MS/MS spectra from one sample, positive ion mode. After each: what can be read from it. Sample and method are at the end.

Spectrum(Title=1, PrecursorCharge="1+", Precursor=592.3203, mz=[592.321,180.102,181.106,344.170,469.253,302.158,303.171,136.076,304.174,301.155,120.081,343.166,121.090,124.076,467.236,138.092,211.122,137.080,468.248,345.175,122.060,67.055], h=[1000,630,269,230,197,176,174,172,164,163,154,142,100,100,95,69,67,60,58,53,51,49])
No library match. No confident formula. By mass alone: 138.092 C8H12NO+, 136.076 C8H10NO+, 124.076 C7H10NO+, 122.060 C7H8NO+, 120.081 C8H10N+, 67.055 C5H7+. Often a marker: 136.076 (tyrosine immonium), 120.081 (phenylalanine immonium); isomers are possible. RT 3.4 min.

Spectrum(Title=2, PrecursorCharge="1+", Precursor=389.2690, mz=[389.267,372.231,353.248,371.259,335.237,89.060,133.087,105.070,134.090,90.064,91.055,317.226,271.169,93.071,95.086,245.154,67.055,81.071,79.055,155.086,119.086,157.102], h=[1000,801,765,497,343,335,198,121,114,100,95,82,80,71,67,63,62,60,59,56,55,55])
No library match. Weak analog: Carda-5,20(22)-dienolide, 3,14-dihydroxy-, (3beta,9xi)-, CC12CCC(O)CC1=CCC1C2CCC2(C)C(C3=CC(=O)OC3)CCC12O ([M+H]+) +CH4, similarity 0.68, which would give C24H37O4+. No confident formula. Neutral losses: H2O to 371.259, 2 H2O to 353.248, 3 H2O to 335.237. By mass alone: 157.102 C12H13+, 155.086 C12H11+, 133.087 C6H13O3+, 119.086 C9H11+, 105.070 C8H9+, 95.086 C7H11+, 93.071 C7H9+, 91.055 C7H7+, 89.060 C4H9O2+, 81.071 C6H9+, 79.055 C6H7+, 67.055 C5H7+. Often a marker: 133.087 (polyethylene glycol unit), 89.060 (polyethylene glycol unit); isomers are possible. The spectrum may be mixed. RT 3.5 min.

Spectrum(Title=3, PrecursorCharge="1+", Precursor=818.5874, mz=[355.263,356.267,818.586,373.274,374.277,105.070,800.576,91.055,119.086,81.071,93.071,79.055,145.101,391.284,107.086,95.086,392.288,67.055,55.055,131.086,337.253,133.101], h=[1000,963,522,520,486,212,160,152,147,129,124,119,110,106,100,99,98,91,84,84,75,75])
Ion formula C48H81O10+; adduct and structure open. The selected precursor is its M+1 isotope peak. RT 3.6 min.

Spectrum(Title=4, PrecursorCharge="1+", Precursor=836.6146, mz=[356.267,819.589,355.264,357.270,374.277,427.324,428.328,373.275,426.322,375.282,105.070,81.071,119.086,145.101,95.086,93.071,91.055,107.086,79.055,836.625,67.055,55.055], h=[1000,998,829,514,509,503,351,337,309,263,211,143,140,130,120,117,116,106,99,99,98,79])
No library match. No confident formula. Neutral losses: NH3 to 819.589. By mass alone: 145.101 C11H13+, 119.086 C9H11+, 107.086 C8H11+, 105.070 C8H9+, 95.086 C7H11+, 93.071 C7H9+, 91.055 C7H7+, 81.071 C6H9+, 79.055 C6H7+. RT 3.7 min.

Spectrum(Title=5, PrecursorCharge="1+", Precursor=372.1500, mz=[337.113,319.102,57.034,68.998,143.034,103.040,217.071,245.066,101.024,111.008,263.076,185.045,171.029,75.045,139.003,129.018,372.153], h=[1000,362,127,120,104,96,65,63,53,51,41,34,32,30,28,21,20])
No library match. No confident formula. Neutral losses: H2O + NH3 to 337.113. By mass alone: 111.008 C5H3O3+, 103.040 C4H7O3+, 101.024 C4H5O3+. RT 4.4 min.

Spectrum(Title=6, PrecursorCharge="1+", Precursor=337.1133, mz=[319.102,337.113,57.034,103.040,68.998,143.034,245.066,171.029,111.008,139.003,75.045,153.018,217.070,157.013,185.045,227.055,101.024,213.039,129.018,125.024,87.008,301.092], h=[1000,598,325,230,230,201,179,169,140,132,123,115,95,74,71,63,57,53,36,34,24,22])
Tentative composition C13H21O10+. RT 4.5 min.
Peak formulas, by exact mass: 57.034 C3H5O+; 68.998 C3HO2+; 75.045 C3H7O2+; 101.024 C4H5O3+; 103.040 C4H7O3+; 111.008 C5H3O3+; 143.034 C6H7O4+; 153.018 C7H5O4+; 157.013 C6H5O5+; 171.029 C7H7O5+; 185.045 C8H9O5+; 227.055 C10H11O6+; 245.066 C10H13O7+; 319.102 C13H19O9+; 337.113 precursor

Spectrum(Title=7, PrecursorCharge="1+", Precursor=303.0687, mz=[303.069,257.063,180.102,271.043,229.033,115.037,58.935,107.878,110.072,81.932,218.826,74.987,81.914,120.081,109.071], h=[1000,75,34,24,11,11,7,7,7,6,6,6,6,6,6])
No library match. No confident formula. Neutral losses: CH4O to 271.043, CH2O2 to 257.063. By mass alone: 110.072 C5H8N3+. RT 5.0 min.

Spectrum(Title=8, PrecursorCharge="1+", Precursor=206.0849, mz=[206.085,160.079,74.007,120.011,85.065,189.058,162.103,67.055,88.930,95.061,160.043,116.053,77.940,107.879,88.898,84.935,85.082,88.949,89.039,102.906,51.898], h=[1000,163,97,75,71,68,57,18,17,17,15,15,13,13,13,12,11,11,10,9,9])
Tentative composition C8H16NO3S+. RT 5.1 min.
Peak formulas, by exact mass: 67.055 C5H7+; 74.007 C2H4NS+; 85.065 C5H9O+; 89.039 C7H5+; 116.053 C5H10NS+; 160.043 C6H10NO2S+; 160.079 C7H14NOS+; 189.058 C8H13O3S+; 206.085 precursor

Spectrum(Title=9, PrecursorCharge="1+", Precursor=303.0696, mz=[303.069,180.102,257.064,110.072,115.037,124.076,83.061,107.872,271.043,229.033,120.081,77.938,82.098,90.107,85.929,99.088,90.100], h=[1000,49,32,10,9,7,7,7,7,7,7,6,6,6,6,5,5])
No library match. No confident formula. Neutral losses: CH4O to 271.043, CH2O2 to 257.064. By mass alone: 124.076 C7H10NO+, 110.072 C5H8N3+. Often a marker: 110.072 (histidine immonium); isomers are possible. RT 5.5 min.

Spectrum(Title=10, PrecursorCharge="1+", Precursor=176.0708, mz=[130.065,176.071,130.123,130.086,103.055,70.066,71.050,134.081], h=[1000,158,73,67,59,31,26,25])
[M+H]+ of C10H9NO2; best candidate, uncertain: Indole-3-acetic acid, O=C(O)Cc1c[nH]c2ccccc12. RT 6.1 min.
Peak formulas, by exact mass: 103.055 C8H7+; 130.065 C9H8N+; 176.071 precursor
Structure candidates for C10H9NO2 [M+H]+, most likely first: Indole-3-acetic acid, O=C(O)Cc1c[nH]c2ccccc12 (0.58); none of these (0.42)

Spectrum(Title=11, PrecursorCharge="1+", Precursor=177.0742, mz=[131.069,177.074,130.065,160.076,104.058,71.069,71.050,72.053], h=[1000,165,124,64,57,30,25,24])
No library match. No confident formula. Neutral losses: CH2O2 to 131.069. RT 6.3 min.

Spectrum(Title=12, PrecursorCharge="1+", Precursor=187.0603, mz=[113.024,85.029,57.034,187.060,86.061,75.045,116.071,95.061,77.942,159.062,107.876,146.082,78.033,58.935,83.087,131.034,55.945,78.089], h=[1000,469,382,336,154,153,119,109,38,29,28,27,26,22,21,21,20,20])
Tentative composition C8H11O5+. RT 6.7 min.
Peak formulas, by exact mass: 57.034 C3H5O+; 75.045 C3H7O2+; 85.029 C4H5O2+; 113.024 C5H5O3+; 187.060 precursor
Structure candidates for C8H10O5 [M+H]+, most likely first: 4-O-[(E)-2-methoxyethenyl] 1-O-methyl (Z)-but-2-enedioate, COC=COC(=O)C=CC(=O)OC (0.08); 1-O-methyl 4-O-(oxiran-2-ylmethyl) (E)-but-2-enedioate, COC(=O)C=CC(=O)OCC1CO1 (0.05); none of these (0.87)

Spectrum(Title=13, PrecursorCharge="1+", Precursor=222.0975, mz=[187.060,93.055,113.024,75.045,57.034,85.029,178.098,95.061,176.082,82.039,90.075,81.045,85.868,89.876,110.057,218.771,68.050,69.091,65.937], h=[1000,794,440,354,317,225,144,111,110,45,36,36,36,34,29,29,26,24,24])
Likely formula C8H12O6 ([M+NH4]+, ion C8H16NO6+). RT 6.8 min.
Peak formulas, by exact mass: 57.034 C3H5O+; 75.045 C3H7O2+; 85.029 C4H5O2+; 93.055 C3H9O3+; 113.024 C5H5O3+; 187.060 C8H11O5+

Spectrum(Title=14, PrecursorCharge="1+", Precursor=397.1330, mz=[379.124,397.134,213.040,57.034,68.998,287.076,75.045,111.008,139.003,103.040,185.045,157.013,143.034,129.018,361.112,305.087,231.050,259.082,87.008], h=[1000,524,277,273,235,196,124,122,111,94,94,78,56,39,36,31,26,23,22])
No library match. Formula candidates: C15H25O12+ (89% of fragment height). Assuming C15H25O12+: main product ions: 379.124 C15H23O11+, 287.076 C12H15O8+, 213.040 C9H9O6+, 185.045 C8H9O5+, 157.013 C6H5O5+, 143.034 C6H7O4+, 111.008 C5H3O3+, 103.040 C4H7O3+, 75.045 C3H7O2+, 68.998 C3HO2+, 57.034 C3H5O+. Neutral losses: H2O to 379.124. RT 6.9 min.

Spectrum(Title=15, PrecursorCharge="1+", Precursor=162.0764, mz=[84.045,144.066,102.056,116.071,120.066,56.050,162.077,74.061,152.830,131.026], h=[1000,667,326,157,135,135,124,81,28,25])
[M+H]+ of C6H11NO4; best candidate, uncertain: methyl glutamate, COC(=O)C(N)CCC(=O)O. Likely class: Carboxylic acids and derivatives. RT 7.0 min.
Peak formulas, by exact mass: 56.050 C3H6N+; 74.061 C3H8NO+; 84.045 C4H6NO+; 102.056 C4H8NO2+; 116.071 C5H10NO2+; 120.066 C4H10NO3+; 144.066 C6H10NO3+; 162.077 precursor
Structure candidates for C6H11NO4 [M+H]+, most likely first: methyl glutamate, COC(=O)C(N)CCC(=O)O (0.59); none of these (0.41)

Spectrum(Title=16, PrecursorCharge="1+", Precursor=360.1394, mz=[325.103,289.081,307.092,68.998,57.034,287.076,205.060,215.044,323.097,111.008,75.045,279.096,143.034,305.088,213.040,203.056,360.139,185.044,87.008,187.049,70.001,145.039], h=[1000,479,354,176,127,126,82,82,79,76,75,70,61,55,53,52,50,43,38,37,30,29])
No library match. No confident formula. Neutral losses: H2O + NH3 to 325.103. By mass alone: 111.008 C5H3O3+, 75.045 C3H7O2+. RT 7.1 min.

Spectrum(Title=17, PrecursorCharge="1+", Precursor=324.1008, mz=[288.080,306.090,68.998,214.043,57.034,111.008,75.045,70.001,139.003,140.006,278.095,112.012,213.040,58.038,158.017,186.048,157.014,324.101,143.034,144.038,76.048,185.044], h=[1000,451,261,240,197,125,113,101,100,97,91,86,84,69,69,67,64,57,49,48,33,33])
Tentative composition C12H19O10+. The selected precursor is its M+1 isotope peak. RT 7.2 min.

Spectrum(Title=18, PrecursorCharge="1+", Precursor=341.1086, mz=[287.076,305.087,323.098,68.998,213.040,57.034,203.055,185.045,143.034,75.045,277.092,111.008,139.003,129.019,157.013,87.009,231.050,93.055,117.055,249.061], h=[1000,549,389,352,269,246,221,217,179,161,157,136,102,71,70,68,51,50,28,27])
[M+H]+ of C12H20O11; a weak lead is O=C(CC(O)(CC(=O)OCC(O)CO)C(=O)O)OCC(O)CO or something close to it. RT 7.4 min.
Peak formulas, by exact mass: 57.034 C3H5O+; 68.998 C3HO2+; 75.045 C3H7O2+; 87.009 C3H3O3+; 93.055 C3H9O3+; 111.008 C5H3O3+; 129.019 C5H5O4+; 143.034 C6H7O4+; 157.013 C6H5O5+; 185.045 C8H9O5+; 203.055 C8H11O6+; 213.040 C9H9O6+; 231.050 C9H11O7+; 277.092 C11H17O8+; 287.076 C12H15O8+; 305.087 C12H17O9+; 323.098 C12H19O10+
Structure candidates for C12H20O11 [M+H]+, most likely first: O=C(CC(O)(CC(=O)OCC(O)CO)C(=O)O)OCC(O)CO (0.31); O=C(O)CC(O)(CC(=O)OCC(O)CO)C(=O)OCC(O)CO (0.26); none of these (0.43)

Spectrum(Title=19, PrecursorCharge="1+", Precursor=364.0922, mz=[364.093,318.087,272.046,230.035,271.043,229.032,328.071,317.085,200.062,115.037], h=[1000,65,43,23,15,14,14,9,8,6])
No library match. No confident formula. Neutral losses: 2 H2O to 328.071, CH2O2 to 318.087. RT 7.4 min.

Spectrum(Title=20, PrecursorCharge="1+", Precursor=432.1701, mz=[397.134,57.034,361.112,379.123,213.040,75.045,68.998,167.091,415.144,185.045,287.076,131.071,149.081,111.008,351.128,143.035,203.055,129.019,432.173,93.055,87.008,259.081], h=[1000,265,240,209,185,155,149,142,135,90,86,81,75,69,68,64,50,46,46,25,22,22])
[M+NH4]+ of C15H26O13; best candidate, uncertain: O=C(CC(O)(CC(=O)OCC(O)CO)C(=O)OCC(O)CO)OCC(O)CO. RT 7.5 min.
Peak formulas, by exact mass: 57.034 C3H5O+; 68.998 C3HO2+; 75.045 C3H7O2+; 111.008 C5H3O3+; 129.019 C5H5O4+; 131.071 C6H11O3+; 143.035 C6H7O4+; 149.081 C6H13O4+; 167.091 C6H15O5+; 185.045 C8H9O5+; 203.055 C8H11O6+; 213.040 C9H9O6+; 351.128 C14H23O10+; 379.123 C15H23O11+; 397.134 C15H25O12+; 415.144 C15H27O13+; 432.173 precursor
Structure candidates for C15H26O13 [M+NH4]+, most likely first: O=C(CC(O)(CC(=O)OCC(O)CO)C(=O)OCC(O)CO)OCC(O)CO (0.66); none of these (0.34)

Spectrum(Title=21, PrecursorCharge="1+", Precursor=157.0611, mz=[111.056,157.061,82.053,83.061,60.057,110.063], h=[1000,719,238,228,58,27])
[M+H]+ of C6H8N2O3, probably O=C(O)C(O)Cc1c[nH]cn1. Likely class: Azoles. RT 8.2 min.
Peak formulas, by exact mass: 83.061 C4H7N2+ from *Cc1c[nH]cn1; 111.056 C5H7N2O+; 157.061 precursor
Structure candidates for C6H8N2O3 [M+H]+, most likely first: O=C(O)C(O)Cc1c[nH]cn1 (0.81); none of these (0.19)

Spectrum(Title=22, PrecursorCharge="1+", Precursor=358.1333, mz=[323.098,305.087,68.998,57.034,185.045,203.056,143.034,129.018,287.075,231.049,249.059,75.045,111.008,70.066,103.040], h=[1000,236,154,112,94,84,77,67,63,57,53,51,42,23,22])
[M+NH4]+ of C12H20O11; a weak lead is O=C(CC(O)(CC(=O)OCC(O)CO)C(=O)O)OCC(O)CO or something close to it. RT 8.5 min.
Peak formulas, by exact mass: 57.034 C3H5O+; 68.998 C3HO2+; 75.045 C3H7O2+; 111.008 C5H3O3+; 129.018 C5H5O4+; 143.034 C6H7O4+; 185.045 C8H9O5+; 305.087 C12H17O9+; 323.098 C12H19O10+
Structure candidates for C12H20O11 [M+NH4]+, most likely first: O=C(CC(O)(CC(=O)OCC(O)CO)C(=O)O)OCC(O)CO (0.41); O=C(O)CC(O)(CC(=O)OCC(O)CO)C(=O)OCC(O)CO (0.12); none of these (0.47)

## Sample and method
Species: Homo sapiens
Instrument: Thermo Q Exactive HF hybrid Orbitrap
Sample metadata: clinical group: not peanut allergic (tolerant); time: infancy; material: feces; allergic infant: Tolerant infant; chromatography: HILIC; SeQuant ZIC-pHILIC (150 x 2.1 mm,5um)
Project: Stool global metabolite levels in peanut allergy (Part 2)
